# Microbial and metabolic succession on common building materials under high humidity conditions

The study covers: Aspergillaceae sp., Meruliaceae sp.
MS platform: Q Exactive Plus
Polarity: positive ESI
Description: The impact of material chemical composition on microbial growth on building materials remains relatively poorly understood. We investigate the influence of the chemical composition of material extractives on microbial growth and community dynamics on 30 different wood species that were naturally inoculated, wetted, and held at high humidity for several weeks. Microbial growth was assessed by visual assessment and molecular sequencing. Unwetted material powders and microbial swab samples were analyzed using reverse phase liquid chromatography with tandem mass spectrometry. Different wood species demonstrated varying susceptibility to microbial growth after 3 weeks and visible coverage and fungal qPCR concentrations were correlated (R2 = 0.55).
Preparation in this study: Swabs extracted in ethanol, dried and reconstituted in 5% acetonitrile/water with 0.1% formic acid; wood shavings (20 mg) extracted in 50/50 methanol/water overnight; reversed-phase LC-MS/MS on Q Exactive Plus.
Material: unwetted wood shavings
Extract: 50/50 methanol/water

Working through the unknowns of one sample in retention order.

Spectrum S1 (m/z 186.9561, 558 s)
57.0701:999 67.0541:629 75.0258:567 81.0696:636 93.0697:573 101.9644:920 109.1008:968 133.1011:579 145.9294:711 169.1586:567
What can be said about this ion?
Reads as inorganic or metal-containing ion. A better scan would help confirm this. (p = 0.78)

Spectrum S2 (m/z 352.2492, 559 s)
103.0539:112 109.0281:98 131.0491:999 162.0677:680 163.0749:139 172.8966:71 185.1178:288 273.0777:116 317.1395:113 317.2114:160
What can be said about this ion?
Tentative composition C20H34NO4+. (p = 0.64).
Annotated peaks: 103.0539 C8H7+; 109.0281 C6H5O2+; 131.0491 C9H7O+; 162.0677 C10H10O2+•; 163.0749 C10H11O2+; 185.1178 C10H17O3+; 317.2114 C20H29O3+ (H2O + NH3 lost)

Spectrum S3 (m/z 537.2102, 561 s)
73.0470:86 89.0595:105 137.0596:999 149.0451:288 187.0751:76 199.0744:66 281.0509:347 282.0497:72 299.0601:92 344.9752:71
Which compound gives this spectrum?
By mass alone: 89.0595 C4H9O2+.

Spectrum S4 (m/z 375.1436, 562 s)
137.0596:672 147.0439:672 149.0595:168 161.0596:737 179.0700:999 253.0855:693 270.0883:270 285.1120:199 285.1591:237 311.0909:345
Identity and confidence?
Ion C20H23O7+, likely [M+H]+ of C20H22O7; structure open. (p = 0.72).
Possible structures for C20H22O7 [M+H]+ (probability): Erythro-Guaiacylglycerol-beta-coniferyl aldehyde ether, COc1cc(C(O)C(CO)Oc2ccc(C=CC=O)cc2OC)ccc1O, p=0.21; COc1cc(C(O)C(O)COc2ccc(C=CC=O)cc2OC)ccc1O, p=0.12; something else, p=0.67
Annotated peaks: 137.0596 C8H9O2+; 147.0439 C9H7O2+; 149.0595 C9H9O2+; 161.0596 C10H9O2+; 179.0700 C10H11O3+; 253.0855 C16H13O3+; 270.0883 C16H14O4+•; 285.1120 C17H17O4+ (C3H6O3 lost); 311.0909 C18H15O5+ (C2H8O2 lost)

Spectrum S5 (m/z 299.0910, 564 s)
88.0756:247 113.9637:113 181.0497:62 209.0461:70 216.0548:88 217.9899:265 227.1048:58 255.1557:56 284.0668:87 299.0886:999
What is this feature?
By mass alone: 88.0756 C4H10NO+.

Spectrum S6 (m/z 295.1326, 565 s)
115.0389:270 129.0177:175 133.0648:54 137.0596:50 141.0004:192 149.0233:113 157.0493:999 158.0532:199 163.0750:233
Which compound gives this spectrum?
Composition C19H19O3+; not identified further. A better scan would help confirm this. Some main peaks are unassigned, so the spectrum may be mixed.

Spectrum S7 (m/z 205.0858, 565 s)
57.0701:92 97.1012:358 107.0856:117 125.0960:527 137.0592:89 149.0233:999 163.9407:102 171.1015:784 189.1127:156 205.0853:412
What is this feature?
Composition C12H13O3+; not identified further.

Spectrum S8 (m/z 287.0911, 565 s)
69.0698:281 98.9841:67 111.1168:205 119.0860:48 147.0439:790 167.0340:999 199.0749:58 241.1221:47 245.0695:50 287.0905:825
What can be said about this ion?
Likely Sakuranetin, COc1cc(O)c2c(c1)OC(c1ccc(O)cc1)CC2=O (C16H14O5, [M+H]+). (p = 0.88).
Possible structures for C16H14O5 [M+H]+ (probability): Sakuranetin, COc1cc(O)c2c(c1)OC(c1ccc(O)cc1)CC2=O, p=0.88; something else, p=0.12
Annotated peaks: 69.0698 C5H9+; 119.0860 C9H11+; 147.0439 C9H7O2+; 167.0340 C8H7O4+; 199.0749 C13H11O2+ (C3H4O3 lost); 287.0905 precursor

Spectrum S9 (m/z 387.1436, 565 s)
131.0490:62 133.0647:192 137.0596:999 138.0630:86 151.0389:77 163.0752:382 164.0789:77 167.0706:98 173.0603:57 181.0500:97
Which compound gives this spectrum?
Ion C21H23O7+, likely [M+H]+ of C21H22O7; structure open. (p = 0.83).
Possible structures for C21H22O7 [M+H]+ (probability): COc1cc(CC2COC(=O)C2=Cc2cc(OC)c(O)c(OC)c2)ccc1O, p=0.11; something else, p=0.89
Annotated peaks: 131.0490 C9H7O+; 133.0647 C9H9O+; 137.0596 C8H9O2+; 151.0389 C8H7O3+; 163.0752 C10H11O2+; 167.0706 C9H11O3+; 173.0603 C11H9O2+; 181.0500 C9H9O4+

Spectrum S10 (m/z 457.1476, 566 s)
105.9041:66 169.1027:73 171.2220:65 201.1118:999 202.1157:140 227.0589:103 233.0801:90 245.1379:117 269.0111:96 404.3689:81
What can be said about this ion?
[M+Na]+ of C22H26O9; a weak lead is Ciwujiatone, COc1cc(C(=O)C2COC(c3cc(OC)c(O)c(OC)c3)C2CO)cc(OC)c1O or something close to it. Class: Furanoid lignans. This ion alone may not settle the call. (p = 0.51).
Annotated peaks: 201.1118 C10H17O4+; 233.0801 C13H13O4+; 245.1379 C12H21O5+

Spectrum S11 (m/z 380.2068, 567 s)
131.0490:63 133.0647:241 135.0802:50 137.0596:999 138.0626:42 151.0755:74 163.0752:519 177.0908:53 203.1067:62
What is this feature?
[M+NH4]+ of C20H26O6; a weak lead is Secoisolariciresinol, COc1cc(CC(CO)C(CO)Cc2ccc(O)c(OC)c2)ccc1O or something close to it. (p = 0.60).
Possible structures for C20H26O6 [M+NH4]+ (probability): Secoisolariciresinol, COc1cc(CC(CO)C(CO)Cc2ccc(O)c(OC)c2)ccc1O, p=0.23; Tetrahydrodehydrodiconiferyl alcohol, COc1cc(CC(CO)c2cc(CCCO)cc(OC)c2O)ccc1O, p=0.04; something else, p=0.73
Annotated peaks: 131.0490 C9H7O+; 133.0647 C9H9O+; 135.0802 C9H11O+; 137.0596 C8H9O2+; 151.0755 C9H11O2+; 163.0752 C10H11O2+; 177.0908 C11H13O2+; 203.1067 C13H15O2+

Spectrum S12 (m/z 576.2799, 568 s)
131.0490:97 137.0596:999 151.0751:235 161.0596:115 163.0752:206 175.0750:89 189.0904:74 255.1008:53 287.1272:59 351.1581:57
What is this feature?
[M+NH4]+ of C30H38O10; a weak lead is COc1cc(CC(CO)C(CO)Cc2ccc(OC(CO)C(O)c3ccc(O)c(OC)c3)c(OC)c2)ccc1O or something close to it. Class: Dibenzylbutane lignans. (p = 0.52).
Possible structures for C30H38O10 [M+NH4]+ (probability): COc1cc(CC(CO)C(CO)Cc2ccc(OC(CO)C(O)c3ccc(O)c(OC)c3)c(OC)c2)ccc1O, p=0.33; something else, p=0.67
Annotated peaks: 131.0490 C9H7O+; 137.0596 C8H9O2+; 151.0751 C9H11O2+; 161.0596 C10H9O2+; 163.0752 C10H11O2+; 175.0750 C11H11O2+; 189.0904 C12H13O2+; 255.1008 C16H15O3+; 287.1272 C17H19O4+; 351.1581 C22H23O4+

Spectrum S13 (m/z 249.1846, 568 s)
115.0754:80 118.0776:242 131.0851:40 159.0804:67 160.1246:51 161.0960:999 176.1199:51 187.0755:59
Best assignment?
Ion C16H25O2+, likely [M+H]+ of C16H24O2; structure open. (p = 0.75).
Annotated peaks: 115.0754 C6H11O2+; 118.0776 C9H10+•; 131.0851 C10H11+; 161.0960 C11H13O+ (C5H12O lost)

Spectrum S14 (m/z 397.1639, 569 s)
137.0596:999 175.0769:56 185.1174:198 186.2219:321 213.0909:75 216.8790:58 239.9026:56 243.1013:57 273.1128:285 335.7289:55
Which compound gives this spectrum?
Tentative composition C23H25O6+. (p = 0.81).
Possible structures for C23H24O6 [M+H]+ (probability): 1,9-bis(4-hydroxy-3-methoxyphenyl)nona-2,7-diene-4,6-dione, COc1cc(CC=CC(=O)CC(=O)C=CCc2ccc(O)c(OC)c2)ccc1O, p=0.11; something else, p=0.89
Annotated peaks: 137.0596 C8H9O2+; 185.1174 C10H17O3+; 213.0909 C14H13O2+; 243.1013 C15H15O3+; 273.1128 C16H17O4+

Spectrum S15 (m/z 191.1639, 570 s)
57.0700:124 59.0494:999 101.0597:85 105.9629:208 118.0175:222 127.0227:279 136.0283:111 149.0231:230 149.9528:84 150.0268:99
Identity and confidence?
Ion C10H23O3+, likely [M+H]+ of C10H22O3; structure open. Class: Organooxygen compounds. (p = 0.89).
Possible structures for C10H22O3 [M+H]+ (probability): 1-(1-butoxypropan-2-yloxy)propan-2-ol, CCCCOCC(C)OCC(C)O, p=0.20; 2-(2-butoxypropoxy)propan-1-ol, CCCCOC(C)COC(C)CO, p=0.04; something else, p=0.76
Annotated peaks: 57.0700 C4H9+; 59.0494 C3H7O+; 101.0597 C5H9O2+ (C5H14O lost)

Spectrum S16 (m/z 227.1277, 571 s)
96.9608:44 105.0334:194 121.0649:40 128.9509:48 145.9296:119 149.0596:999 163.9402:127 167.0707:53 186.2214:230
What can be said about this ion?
Tentative composition C12H19O4+. (p = 0.86).
Annotated peaks: 105.0334 C7H5O+; 121.0649 C8H9O+; 149.0596 C9H9O2+ (C3H10O2 lost); 167.0707 C9H11O3+ (C3H8O lost)

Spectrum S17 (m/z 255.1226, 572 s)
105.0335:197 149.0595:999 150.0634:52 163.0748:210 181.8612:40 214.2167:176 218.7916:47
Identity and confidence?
Likely 2-[2-(2-hydroxyethoxy)ethoxy]ethyl benzoate, O=C(OCCOCCOCCO)c1ccccc1 (C13H18O5, [M+H]+). Class: Benzene and substituted derivatives. (p = 0.76).
Possible structures for C13H18O5 [M+H]+ (probability): 2-[2-(2-hydroxyethoxy)ethoxy]ethyl benzoate, O=C(OCCOCCOCCO)c1ccccc1, p=0.76; something else, p=0.24
Annotated peaks: 105.0335 C7H5O+ benzoyl; 149.0595 C9H9O2+ (piece *CCOC(=O)c1ccccc1); 163.0748 C10H11O2+ (C3H8O3 lost)

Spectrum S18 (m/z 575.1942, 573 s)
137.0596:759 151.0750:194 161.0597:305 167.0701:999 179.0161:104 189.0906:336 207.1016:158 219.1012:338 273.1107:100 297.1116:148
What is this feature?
Candidate ion formulas, none certain: C23H36NaO15+ 0.20; C20H35N2O17+ 0.11.

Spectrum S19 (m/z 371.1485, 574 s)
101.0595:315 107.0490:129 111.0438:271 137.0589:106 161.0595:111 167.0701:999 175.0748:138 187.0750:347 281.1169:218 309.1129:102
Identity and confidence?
Tentative composition C21H23O6+. (p = 0.81).
Annotated peaks: 101.0595 C5H9O2+; 107.0490 C7H7O+; 111.0438 C6H7O2+; 137.0589 C8H9O2+; 161.0595 C10H9O2+; 167.0701 C9H11O3+; 175.0748 C11H11O2+; 187.0750 C12H11O2+; 281.1169 C18H17O3+ (C3H6O3 lost); 309.1129 C19H17O4+ (C2H6O2 lost)

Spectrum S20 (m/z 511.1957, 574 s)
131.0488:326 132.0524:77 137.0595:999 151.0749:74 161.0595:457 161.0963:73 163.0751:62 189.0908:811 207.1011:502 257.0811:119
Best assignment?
Tentative composition C28H31O9+. (p = 0.55).
Annotated peaks: 131.0488 C9H7O+; 137.0595 C8H9O2+; 151.0749 C9H11O2+; 161.0595 C10H9O2+; 161.0963 C11H13O+; 163.0751 C10H11O2+; 189.0908 C12H13O2+; 207.1011 C12H15O3+; 257.0811 C15H13O4+

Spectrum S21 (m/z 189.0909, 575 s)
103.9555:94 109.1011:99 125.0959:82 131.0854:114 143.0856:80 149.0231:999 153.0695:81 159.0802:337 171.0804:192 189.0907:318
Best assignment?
Composition C12H13O2+; not identified further. Some main peaks are unassigned, so the spectrum may be mixed.

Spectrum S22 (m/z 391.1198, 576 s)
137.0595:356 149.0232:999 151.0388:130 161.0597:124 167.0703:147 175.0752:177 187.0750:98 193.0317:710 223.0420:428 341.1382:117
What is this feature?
Candidate ion formulas, none certain: C20H23O6S+ 0.50. Top candidate: [M+H]+ of C20H22O6S. Assuming C20H23O6S+: fragment formulas: 341.1382 C20H21O5+, 223.0420 C11H11O3S+, 193.0317 C10H9O2S+, 187.0750 C12H11O2+, 175.0752 C11H11O2+, 167.0703 C9H11O3+, 161.0597 C10H9O2+, 151.0388 C8H7O3+, 149.0232 C8H5O3+, 137.0595 C8H9O2+.

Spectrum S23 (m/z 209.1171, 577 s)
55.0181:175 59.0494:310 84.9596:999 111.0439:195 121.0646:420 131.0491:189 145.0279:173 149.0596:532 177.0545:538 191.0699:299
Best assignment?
Composition C12H17O3+; not identified further. Possibly formed in the source. (p = 0.99).
Annotated peaks: 55.0181 C3H3O+; 59.0494 C3H7O+; 111.0439 C6H7O2+ (C6H10O lost); 121.0646 C8H9O+ (C4H8O2 lost); 131.0491 C9H7O+ (C3H10O2 lost); 149.0596 C9H9O2+ (C3H8O lost)

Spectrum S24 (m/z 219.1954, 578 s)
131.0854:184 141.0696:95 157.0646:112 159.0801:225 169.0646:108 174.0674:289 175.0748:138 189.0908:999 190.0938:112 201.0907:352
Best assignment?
Tentative composition C12H27O3+. Some main peaks are unassigned, so the spectrum may be mixed.

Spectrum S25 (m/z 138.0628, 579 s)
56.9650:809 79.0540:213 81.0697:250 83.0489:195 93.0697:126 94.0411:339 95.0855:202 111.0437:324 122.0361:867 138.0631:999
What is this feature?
Tentative composition C8H9O2+. The selected precursor is its M+1 isotope peak. (p = 0.54)

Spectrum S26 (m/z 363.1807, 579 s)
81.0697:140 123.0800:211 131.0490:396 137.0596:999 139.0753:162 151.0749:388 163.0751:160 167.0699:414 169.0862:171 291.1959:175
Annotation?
[M+H]+ of C20H26O6; probably Secoisolariciresinol, COc1cc(CC(CO)C(CO)Cc2ccc(O)c(OC)c2)ccc1O or a near isomer. (p = 0.80).
Possible structures for C20H26O6 [M+H]+ (probability): Secoisolariciresinol, COc1cc(CC(CO)C(CO)Cc2ccc(O)c(OC)c2)ccc1O, p=0.44; Tetrahydrodehydrodiconiferyl alcohol, COc1cc(CC(CO)c2cc(CCCO)cc(OC)c2O)ccc1O, p=0.14; Ligraminol E, COc1cc(CC(CO)Oc2ccc(CCCO)cc2OC)ccc1O, p=0.07; COc1cc(CC(C)C(C)CC2(C(O)C(C)=O)C=CC(=O)O2)ccc1O, p=0.04; COc1cc(CC(C)(O)C(C)(O)Cc2ccc(O)c(OC)c2)ccc1O, p=0.04; something else, p=0.27
Annotated peaks: 81.0697 C6H9+; 123.0800 C8H11O+; 131.0490 C9H7O+; 137.0596 C8H9O2+; 139.0753 C8H11O2+; 151.0749 C9H11O2+; 163.0751 C10H11O2+; 167.0699 C9H11O3+; 169.0862 C9H13O3+; 291.1959 C18H27O3+ (C2O3 lost)

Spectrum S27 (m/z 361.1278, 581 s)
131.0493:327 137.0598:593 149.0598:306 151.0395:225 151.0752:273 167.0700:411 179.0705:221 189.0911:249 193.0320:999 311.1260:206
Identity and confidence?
Ion C19H21O7+, likely [M+H]+ of C19H20O7; structure open. (p = 0.75).
Annotated peaks: 131.0493 C9H7O+; 137.0598 C8H9O2+; 149.0598 C9H9O2+; 151.0395 C8H7O3+; 151.0752 C9H11O2+; 167.0700 C9H11O3+; 179.0705 C10H11O3+; 189.0911 C12H13O2+

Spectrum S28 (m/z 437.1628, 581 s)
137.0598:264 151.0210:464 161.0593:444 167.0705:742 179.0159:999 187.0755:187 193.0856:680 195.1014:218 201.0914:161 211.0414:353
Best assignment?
Candidate ion formulas, none certain: C22H29O7S+ 0.63. Top candidate: [M+H]+ of C22H28O7S. Assuming C22H29O7S+: fragment formulas: 211.0414 C10H11O3S+, 201.0914 C13H13O2+, 195.1014 C11H15O3+, 193.0856 C11H13O3+, 187.0755 C12H11O2+, 179.0159 C9H7O2S+, 167.0705 C9H11O3+, 161.0593 C10H9O2+, 151.0210 C8H7OS+, 137.0598 C8H9O2+.

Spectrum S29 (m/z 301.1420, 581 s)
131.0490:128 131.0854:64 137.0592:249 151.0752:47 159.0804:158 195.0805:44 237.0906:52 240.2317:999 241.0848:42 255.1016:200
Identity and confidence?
Tentative composition C18H21O4+. A better scan would help confirm this. Some main peaks are unassigned, so the spectrum may be mixed.

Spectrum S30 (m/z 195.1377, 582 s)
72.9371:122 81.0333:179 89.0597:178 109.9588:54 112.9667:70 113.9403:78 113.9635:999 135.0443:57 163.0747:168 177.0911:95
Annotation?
Ion C12H19O2+, likely [M+H]+ of C12H18O2; structure open. Some main peaks are unassigned, so the spectrum may be mixed.

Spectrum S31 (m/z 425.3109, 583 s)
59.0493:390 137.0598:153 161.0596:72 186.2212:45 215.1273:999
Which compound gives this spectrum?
[M+H]+ of C21H44O8; best candidate, uncertain: PPG (7), CC(O)COC(C)COC(C)COC(C)COC(C)COC(C)COC(C)CO. (p = 0.59).
Possible structures for C21H44O8 [M+H]+ (probability): PPG (7), CC(O)COC(C)COC(C)COC(C)COC(C)COC(C)COC(C)CO, p=0.59; something else, p=0.41
Annotated peaks: 59.0493 C3H7O+; 137.0598 C8H9O2+; 161.0596 C10H9O2+; 215.1273 C11H19O4+

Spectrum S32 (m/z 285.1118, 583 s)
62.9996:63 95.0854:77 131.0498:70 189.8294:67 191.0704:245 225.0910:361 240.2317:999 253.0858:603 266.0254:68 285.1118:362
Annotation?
Tentative composition C17H17O4+. (p = 0.73).
Annotated peaks: 95.0854 C7H11+; 131.0498 C9H7O+; 191.0704 C11H11O3+ (C6H6O lost); 225.0910 C15H13O2+ (C2H4O2 lost); 253.0858 C16H13O3+ (CH4O lost); 285.1118 precursor

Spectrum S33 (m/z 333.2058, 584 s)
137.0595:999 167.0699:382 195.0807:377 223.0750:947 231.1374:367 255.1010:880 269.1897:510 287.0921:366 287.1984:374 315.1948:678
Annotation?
Ion C20H29O4+, likely [M+H]+ of C20H28O4; structure open.

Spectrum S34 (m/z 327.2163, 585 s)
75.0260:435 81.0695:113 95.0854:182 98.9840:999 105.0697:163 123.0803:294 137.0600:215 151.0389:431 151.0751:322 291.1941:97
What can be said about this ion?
Tentative composition C18H31O5+. A better scan would help confirm this. (p = 0.77).
Annotated peaks: 81.0695 C6H9+; 95.0854 C7H11+; 105.0697 C8H9+; 123.0803 C8H11O+; 137.0600 C8H9O2+; 151.0389 C8H7O3+; 151.0751 C9H11O2+; 291.1941 C18H27O3+ (2 H2O lost)
